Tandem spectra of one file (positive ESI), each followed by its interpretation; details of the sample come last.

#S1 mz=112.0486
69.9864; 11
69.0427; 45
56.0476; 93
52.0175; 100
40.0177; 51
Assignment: Ion formula probably C4H6N3O+. Estimated probability 0.54. Retention 3.8 min. CE 20.
Possible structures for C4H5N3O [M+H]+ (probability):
- Cytosine, N=c1ccnc(O)[nH]1, p=36%
- none of these, p=64%
Assigned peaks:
- m/z 40.0177 C2H2N+
- m/z 52.0175 C3H2N+
- m/z 56.0476 C3H6N+
- m/z 69.0427 C3H5N2+

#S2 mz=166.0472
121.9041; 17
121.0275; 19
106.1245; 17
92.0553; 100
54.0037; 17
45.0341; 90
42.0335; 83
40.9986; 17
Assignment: Precursor loses CH3NO to 121.0275. Small ions: 45.0341 C2H5O+, 42.0335 C2H4N+. Retention 3.8 min. CE 20.

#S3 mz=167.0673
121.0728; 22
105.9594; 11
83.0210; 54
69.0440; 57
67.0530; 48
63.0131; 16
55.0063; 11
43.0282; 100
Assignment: Ion formula probably C9H11O3+. This scan alone may not settle the call. Some main peaks are unassigned, so the spectrum may be mixed. Retention 3.8 min. CE 20.

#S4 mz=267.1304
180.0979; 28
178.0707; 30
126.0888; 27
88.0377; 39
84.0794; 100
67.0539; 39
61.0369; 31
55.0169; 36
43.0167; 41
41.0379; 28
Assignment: Candidate ion formulas, none certain: C13H19N2O4+ (score 0.14, explains 74%). Small ions: 88.0377 C3H6NO2+, 84.0794 C5H10N+, 55.0169 C3H3O+, 43.0167 C2H3O+, 41.0379 C3H5+. Retention 3.8 min. CE 20.

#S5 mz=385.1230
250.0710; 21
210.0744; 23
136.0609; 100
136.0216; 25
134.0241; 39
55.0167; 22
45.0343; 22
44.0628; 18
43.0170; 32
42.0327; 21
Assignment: Ion formula probably C14H21N6O5S+. Estimated probability 0.56. Retention 3.8 min. CE 20.
Possible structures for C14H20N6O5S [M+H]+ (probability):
- S-adenosylhomocysteine, Nc1ncnc2c1ncn2C1OC(CSCCC(N)C(=O)O)C(O)C1O, p=26%
- none of these, p=74%
Assigned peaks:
- m/z 42.0327 C2H4N+
- m/z 43.0170 C2H3O+
- m/z 45.0343 C2H5O+
- m/z 55.0167 C3H3O+
- m/z 134.0241 C7H4NO2+

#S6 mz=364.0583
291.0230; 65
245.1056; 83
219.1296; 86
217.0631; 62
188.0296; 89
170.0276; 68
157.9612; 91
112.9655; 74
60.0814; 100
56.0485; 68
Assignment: Precursor loses C6H8O6 to 188.0296. Small ions: 60.0814 C3H10N+, 56.0485 C3H6N+. Retention 3.8 min. CE 20.

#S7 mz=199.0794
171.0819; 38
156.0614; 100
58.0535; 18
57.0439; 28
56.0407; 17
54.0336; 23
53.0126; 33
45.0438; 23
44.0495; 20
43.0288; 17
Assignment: Ion formula C7H11N4O3+; adduct and structure open. This scan alone may not settle the call. Retention 3.8 min. CE 20.

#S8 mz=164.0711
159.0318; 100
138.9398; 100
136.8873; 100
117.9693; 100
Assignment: Ion formula C6H14NO2S+; adduct and structure open. This scan alone may not settle the call. Some main peaks are unassigned, so the spectrum may be mixed. Retention 3.8 min. CE 20.

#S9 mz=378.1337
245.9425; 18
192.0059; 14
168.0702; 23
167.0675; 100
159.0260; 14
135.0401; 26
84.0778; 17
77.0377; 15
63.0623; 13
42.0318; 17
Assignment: Likely formula C15H20O10 ([M+NH4]+, ion C15H24NO10+). This scan alone may not settle the call. Estimated probability 0.74. Retention 3.8 min. CE 20.
Assigned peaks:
- m/z 77.0377 C6H5+
- m/z 167.0675 C9H11O3+

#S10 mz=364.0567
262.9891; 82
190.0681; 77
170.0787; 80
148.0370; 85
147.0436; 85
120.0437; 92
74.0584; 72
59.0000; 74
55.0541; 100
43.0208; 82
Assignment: Small ions: 74.0584 C3H8NO+, 55.0541 C4H7+. Retention 3.8 min. CE 20.

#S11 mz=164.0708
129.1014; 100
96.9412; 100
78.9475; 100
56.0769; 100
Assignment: Ion formula probably C6H14NO2S+. This scan alone may not settle the call. Some main peaks are unassigned, so the spectrum may be mixed. Retention 3.8 min. CE 20.

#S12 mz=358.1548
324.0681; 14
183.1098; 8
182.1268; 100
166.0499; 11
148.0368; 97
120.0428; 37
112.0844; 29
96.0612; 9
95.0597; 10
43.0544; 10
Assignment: Precursor loses C6H8O6 to 182.1268. Small ions: 43.0544 C3H7+. Retention 3.8 min. CE 20.

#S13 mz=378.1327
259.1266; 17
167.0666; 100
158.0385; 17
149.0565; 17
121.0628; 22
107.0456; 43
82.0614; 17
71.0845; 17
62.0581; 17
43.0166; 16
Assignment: Ion formula probably C15H24NO10+. This scan alone may not settle the call. Some main peaks are unassigned, so the spectrum may be mixed. Retention 3.8 min. CE 20.

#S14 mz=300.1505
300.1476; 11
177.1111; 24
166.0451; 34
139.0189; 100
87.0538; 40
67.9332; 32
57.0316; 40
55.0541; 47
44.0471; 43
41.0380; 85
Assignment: Likely formula C13H21N3O5 ([M+H]+, ion C13H22N3O5+). This scan alone may not settle the call. Estimated probability 0.74. Retention 3.8 min. CE 20.
Possible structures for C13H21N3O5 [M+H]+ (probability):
- CCC(=O)NCCc1cn(C2OC(CO)C(O)C2O)cn1, p=30%
- none of these, p=70%
Assigned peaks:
- m/z 41.0380 C3H5+
- m/z 55.0541 C4H7+
- m/z 87.0538 C3H7N2O+
- m/z 166.0451 C3H8N3O5+
- m/z 177.1111 C8H17O4+

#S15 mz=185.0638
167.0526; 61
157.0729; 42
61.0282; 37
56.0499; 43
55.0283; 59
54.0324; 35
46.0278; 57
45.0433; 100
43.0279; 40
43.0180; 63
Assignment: Likely formula C6H8N4O3 ([M+H]+, ion C6H9N4O3+). Likely class: Diazines. This scan alone may not settle the call. Estimated probability 0.90. Retention 3.8 min. CE 20.
Assigned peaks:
- m/z 43.0180 C2H3O+
- m/z 46.0278 CH4NO+
- m/z 54.0324 C3H4N+
- m/z 55.0283 C2H3N2+
- m/z 56.0499 C3H6N+
- m/z 61.0282 C2H5O2+
- m/z 157.0729 C5H9N4O2+

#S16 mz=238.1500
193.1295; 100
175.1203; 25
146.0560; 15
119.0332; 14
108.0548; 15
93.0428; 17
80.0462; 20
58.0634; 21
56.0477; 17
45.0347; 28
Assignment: Precursor loses CH3NO to 193.1295. Small ions: 58.0634 C3H8N+, 56.0477 C3H6N+, 45.0347 C2H5O+. Retention 3.8 min. CE 20.

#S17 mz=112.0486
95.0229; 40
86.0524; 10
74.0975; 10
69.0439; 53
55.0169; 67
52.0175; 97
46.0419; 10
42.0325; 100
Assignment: Ion formula C4H6N3O+; adduct and structure open. This scan alone may not settle the call. Estimated probability 0.98. Retention 3.8 min. CE 20.
Assigned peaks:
- m/z 42.0325 C2H4N+
- m/z 52.0175 C3H2N+
- m/z 55.0169 C3H3O+
- m/z 69.0439 C3H5N2+
- m/z 95.0229 C4H3N2O+

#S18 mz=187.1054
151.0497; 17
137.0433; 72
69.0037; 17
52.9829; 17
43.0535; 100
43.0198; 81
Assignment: Ion formula C8H15N2O3+; adduct and structure open. This scan alone may not settle the call. Some main peaks are unassigned, so the spectrum may be mixed. Retention 3.8 min. CE 20.

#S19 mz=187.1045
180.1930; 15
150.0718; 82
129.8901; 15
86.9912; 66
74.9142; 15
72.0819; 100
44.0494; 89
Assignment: Ion formula probably C8H15N2O3+. This scan alone may not settle the call. Some main peaks are unassigned, so the spectrum may be mixed. Retention 3.8 min. CE 20.

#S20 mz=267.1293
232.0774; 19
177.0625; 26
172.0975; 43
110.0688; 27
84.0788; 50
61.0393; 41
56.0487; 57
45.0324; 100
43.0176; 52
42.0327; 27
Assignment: Small ions: 84.0788 C5H10N+, 56.0487 C3H6N+, 45.0324 C2H5O+, 43.0176 C2H3O+, 42.0327 C2H4N+. Retention 3.8 min. CE 20.

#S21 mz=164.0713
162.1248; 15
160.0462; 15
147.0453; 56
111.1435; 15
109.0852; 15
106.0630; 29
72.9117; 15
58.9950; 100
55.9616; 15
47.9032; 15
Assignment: Ion formula C6H14NO2S+; adduct and structure open. This scan alone may not settle the call. Estimated probability 0.97. Retention 3.8 min. CE 20.
Assigned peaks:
- m/z 58.9950 C2H3S+
- m/z 147.0453 C6H11O2S+

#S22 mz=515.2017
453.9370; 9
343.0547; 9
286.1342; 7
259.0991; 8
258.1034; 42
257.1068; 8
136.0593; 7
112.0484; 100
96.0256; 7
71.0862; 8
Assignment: Small ions: 112.0484 C4H6N3O+, 71.0862 C5H11+. Retention 3.8 min. CE 20.

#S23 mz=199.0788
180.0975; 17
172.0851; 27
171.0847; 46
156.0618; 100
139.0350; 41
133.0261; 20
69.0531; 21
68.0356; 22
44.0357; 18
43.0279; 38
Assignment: Likely formula C7H10N4O3 ([M+H]+, ion C7H11N4O3+). This scan alone may not settle the call. Estimated probability 0.90. Retention 3.8 min. CE 20.
Possible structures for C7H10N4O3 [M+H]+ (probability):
- N-(2-amino-4,6-dimethoxypyrimidin-5-yl)formamide, COc1nc(N)nc(OC)c1NC=O, p=9%
- 6-Amino-5-(N-methylformylamino)-1-methyluracil, CN(C=O)c1c(N)n(C)c(=O)[nH]c1=O, p=3%
- none of these, p=88%

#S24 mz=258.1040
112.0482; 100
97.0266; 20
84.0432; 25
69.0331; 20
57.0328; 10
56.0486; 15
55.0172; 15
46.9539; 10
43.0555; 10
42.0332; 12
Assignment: Ion formula probably C10H16N3O5+. This scan alone may not settle the call. Estimated probability 0.77. Retention 3.8 min. CE 20.
Assigned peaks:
- m/z 42.0332 C2H4N+
- m/z 43.0555 C3H7+
- m/z 55.0172 C3H3O+
- m/z 56.0486 C3H6N+
- m/z 57.0328 C3H5O+
- m/z 69.0331 C4H5O+
- m/z 84.0432 C4H6NO+
- m/z 112.0482 C4H6N3O+

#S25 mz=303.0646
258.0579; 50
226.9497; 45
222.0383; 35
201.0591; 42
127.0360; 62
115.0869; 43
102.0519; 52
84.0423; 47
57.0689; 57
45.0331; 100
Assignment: Precursor loses C6H8O6 to 127.0360. Small ions: 115.0869 C5H11N2O+, 57.0689 C4H9+, 45.0331 C2H5O+. Retention 3.8 min. CE 20.

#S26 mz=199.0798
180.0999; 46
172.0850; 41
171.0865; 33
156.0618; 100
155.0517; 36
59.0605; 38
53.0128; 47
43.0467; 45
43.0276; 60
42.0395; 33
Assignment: Likely formula C7H10N4O3 ([M+H]+, ion C7H11N4O3+). This scan alone may not settle the call. Estimated probability 0.90. Retention 3.8 min. CE 20.
Possible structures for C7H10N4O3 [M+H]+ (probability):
- N-(2-amino-4,6-dimethoxypyrimidin-5-yl)formamide, COc1nc(N)nc(OC)c1NC=O, p=9%
- 6-Amino-5-(N-methylformylamino)-1-methyluracil, CN(C=O)c1c(N)n(C)c(=O)[nH]c1=O, p=3%
- none of these, p=88%
Assigned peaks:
- m/z 53.0128 C2HN2+
- m/z 59.0605 C2H7N2+
- m/z 171.0865 C6H11N4O2+

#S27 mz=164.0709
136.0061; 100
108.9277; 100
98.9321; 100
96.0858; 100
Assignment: Ion formula C6H14NO2S+; adduct and structure open. This scan alone may not settle the call. Some main peaks are unassigned, so the spectrum may be mixed. Retention 3.8 min. CE 20.

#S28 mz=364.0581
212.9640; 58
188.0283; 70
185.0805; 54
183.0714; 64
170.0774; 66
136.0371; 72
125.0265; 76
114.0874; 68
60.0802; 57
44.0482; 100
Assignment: Precursor loses C6H8O6 to 188.0283. Small ions: 60.0802 C3H10N+, 44.0482 C2H6N+. Retention 3.8 min. CE 20.

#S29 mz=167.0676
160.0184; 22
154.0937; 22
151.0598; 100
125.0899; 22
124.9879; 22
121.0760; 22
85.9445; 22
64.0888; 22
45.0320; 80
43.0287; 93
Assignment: Ion formula probably C9H11O3+. This scan alone may not settle the call. Some main peaks are unassigned, so the spectrum may be mixed. Retention 3.8 min. CE 20.

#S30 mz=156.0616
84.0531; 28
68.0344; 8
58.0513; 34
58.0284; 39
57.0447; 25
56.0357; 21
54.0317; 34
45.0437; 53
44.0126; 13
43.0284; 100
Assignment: Small ions: 58.0284 C2H4NO+, 54.0317 C3H4N+. Retention 3.8 min. CE 20.

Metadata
Organism: Homo sapiens
Mass spectrometer: Bruker TIMS tof MS
Extract: untreated raw urine
Material: urine
This injection: sample source: Urine; chromatography: Reversed phase; Bruker Intensity Solo 1.8 C18-2 (2.1 × 100 mm 1.8 μm 90 Å)
Study: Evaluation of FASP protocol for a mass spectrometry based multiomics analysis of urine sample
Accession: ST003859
